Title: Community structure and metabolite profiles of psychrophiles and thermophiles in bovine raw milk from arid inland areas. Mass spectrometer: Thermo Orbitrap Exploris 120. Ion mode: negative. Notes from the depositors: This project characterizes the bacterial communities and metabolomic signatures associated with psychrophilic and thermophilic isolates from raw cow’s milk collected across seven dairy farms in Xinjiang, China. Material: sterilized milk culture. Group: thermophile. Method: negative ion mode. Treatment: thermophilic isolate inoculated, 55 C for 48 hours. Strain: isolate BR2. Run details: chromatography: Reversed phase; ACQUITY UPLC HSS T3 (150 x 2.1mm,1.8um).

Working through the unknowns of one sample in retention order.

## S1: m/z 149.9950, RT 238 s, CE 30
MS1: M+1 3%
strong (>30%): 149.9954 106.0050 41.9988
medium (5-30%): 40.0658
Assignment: Composition C5N3O3-; not identified further. A better scan would help confirm this.

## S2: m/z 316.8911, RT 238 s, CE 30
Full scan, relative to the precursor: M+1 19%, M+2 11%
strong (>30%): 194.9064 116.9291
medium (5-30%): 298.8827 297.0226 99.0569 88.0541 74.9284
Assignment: Likely inorganic or metal-containing ion.

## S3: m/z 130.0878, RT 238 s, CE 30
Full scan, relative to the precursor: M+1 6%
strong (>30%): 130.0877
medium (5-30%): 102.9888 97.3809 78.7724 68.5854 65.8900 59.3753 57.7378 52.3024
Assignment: Composition C6H12NO2-; not identified further. A better scan would help confirm this.

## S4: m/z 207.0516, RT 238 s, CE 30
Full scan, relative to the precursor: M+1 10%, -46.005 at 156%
strong (>30%): 161.0463 [C6H9O5- loss of CH2O2] 151.4432 73.0300 [C3H5O2- loss of C4H6O5] 72.3991
medium (5-30%): 78.3963 56.6450
Assignment: Composition C7H11O7-; not identified further.

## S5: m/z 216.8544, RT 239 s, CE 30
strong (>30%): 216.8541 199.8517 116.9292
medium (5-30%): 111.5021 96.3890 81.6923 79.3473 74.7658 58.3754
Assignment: Likely inorganic or metal-containing ion.

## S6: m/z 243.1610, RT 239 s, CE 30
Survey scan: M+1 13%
strong (>30%): 243.1617 [C13H23O4- (precursor)] 225.1511 [C13H21O3- loss of H2O] 167.8405 56.0367
Assignment: Tentatively Brassylic acid, O=C(O)CCCCCCCCCCCC(=O)O or a related isomer (C13H24O4, [M-H]-).
Possible structures for C13H24O4 [M-H]- (probability): Brassylic acid, O=C(O)CCCCCCCCCCCC(=O)O, p=0.41 | 2-(7-methyloctyl)butanedioic acid, CC(C)CCCCCCC(CC(=O)O)C(=O)O, p=0.04 | other, p=0.55

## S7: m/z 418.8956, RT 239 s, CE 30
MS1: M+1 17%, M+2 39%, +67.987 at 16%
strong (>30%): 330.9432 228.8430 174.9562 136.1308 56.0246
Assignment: Likely inorganic or metal-containing ion.

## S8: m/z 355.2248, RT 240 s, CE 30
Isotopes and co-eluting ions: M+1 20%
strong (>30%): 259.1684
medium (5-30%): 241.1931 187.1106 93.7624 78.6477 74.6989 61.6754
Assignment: Ion formula probably C18H31N2O5-.
